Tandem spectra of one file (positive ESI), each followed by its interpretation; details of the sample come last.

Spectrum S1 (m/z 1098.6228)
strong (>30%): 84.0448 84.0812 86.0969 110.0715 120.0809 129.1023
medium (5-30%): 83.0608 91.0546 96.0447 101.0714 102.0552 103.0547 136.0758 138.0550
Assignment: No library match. Formula: undetermined. Small ions: 120.0809 C8H10N+, 110.0715 C5H8N3+, 103.0547 C8H7+, 102.0552 C4H8NO2+, 101.0714 C4H9N2O+, 96.0447 C5H6NO+, 91.0546 C7H7+, 86.0969 C5H12N+, 84.0812 C5H10N+, 84.0448 C4H6NO+, 83.0608 C4H7N2+. It comes off at 6.0 min.

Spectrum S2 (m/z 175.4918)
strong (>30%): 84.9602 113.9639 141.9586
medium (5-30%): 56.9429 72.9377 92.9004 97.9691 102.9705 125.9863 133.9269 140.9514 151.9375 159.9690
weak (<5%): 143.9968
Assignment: Likely inorganic or metal-containing ion. Estimated probability 0.80. It comes off at 6.1 min.

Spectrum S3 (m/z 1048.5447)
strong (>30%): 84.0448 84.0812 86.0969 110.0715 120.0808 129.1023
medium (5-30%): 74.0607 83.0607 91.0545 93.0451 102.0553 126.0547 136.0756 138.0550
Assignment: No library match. Formula: undetermined. Small ions: 120.0808 C8H10N+, 110.0715 C5H8N3+, 102.0553 C4H8NO2+, 93.0451 C5H5N2+, 91.0545 C7H7+, 86.0969 C5H12N+, 84.0812 C5H10N+, 84.0448 C4H6NO+, 83.0607 C4H7N2+, 74.0607 C3H8NO+. It comes off at 6.1 min.

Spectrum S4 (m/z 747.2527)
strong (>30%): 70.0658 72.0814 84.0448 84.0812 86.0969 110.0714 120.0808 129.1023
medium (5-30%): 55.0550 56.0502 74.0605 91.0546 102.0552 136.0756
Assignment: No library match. Tentative formulas, best first: C25H43N6O20+ (100% of fragment height). Small ions: 120.0808 C8H10N+, 110.0714 C5H8N3+, 102.0552 C4H8NO2+, 91.0546 C7H7+, 86.0969 C5H12N+, 84.0812 C5H10N+, 84.0448 C4H6NO+, 74.0605 C3H8NO+, 72.0814 C4H10N+, 70.0658 C4H8N+, 56.0502 C3H6N+, 55.0550 C4H7+. It comes off at 6.1 min.

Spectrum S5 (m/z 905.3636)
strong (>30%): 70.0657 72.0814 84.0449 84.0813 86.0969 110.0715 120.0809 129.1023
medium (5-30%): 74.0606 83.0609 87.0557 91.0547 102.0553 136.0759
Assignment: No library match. Formula: undetermined. Small ions: 120.0809 C8H10N+, 110.0715 C5H8N3+, 102.0553 C4H8NO2+, 91.0547 C7H7+, 87.0557 C3H7N2O+, 86.0969 C5H12N+, 84.0813 C5H10N+, 84.0449 C4H6NO+, 83.0609 C4H7N2+, 74.0606 C3H8NO+, 72.0814 C4H10N+, 70.0657 C4H8N+. It comes off at 6.2 min.

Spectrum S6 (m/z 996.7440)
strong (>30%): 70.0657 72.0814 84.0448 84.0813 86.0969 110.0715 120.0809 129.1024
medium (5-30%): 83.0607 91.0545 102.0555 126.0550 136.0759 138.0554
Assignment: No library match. Formula: undetermined. Small ions: 138.0554 C7H8NO2+, 120.0809 C8H10N+, 110.0715 C5H8N3+, 102.0555 C4H8NO2+, 91.0545 C7H7+, 86.0969 C5H12N+, 84.0813 C5H10N+, 84.0448 C4H6NO+, 83.0607 C4H7N2+, 72.0814 C4H10N+, 70.0657 C4H8N+. It comes off at 6.2 min.

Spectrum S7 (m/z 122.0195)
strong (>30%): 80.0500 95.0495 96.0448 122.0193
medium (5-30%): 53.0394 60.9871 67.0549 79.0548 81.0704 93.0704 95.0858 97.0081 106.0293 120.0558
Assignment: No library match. Formula: undetermined. It comes off at 7.5 min.

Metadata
Organism or sample type: Mus musculus
MS platform: Q Exactive
Sample metadata: extract: methanol-water (1:1); latitude and longitude as deposited: 35.19 N, 97.44 W; material: heart slices; method: C8 column, positive mode, Q Exactive
Dataset: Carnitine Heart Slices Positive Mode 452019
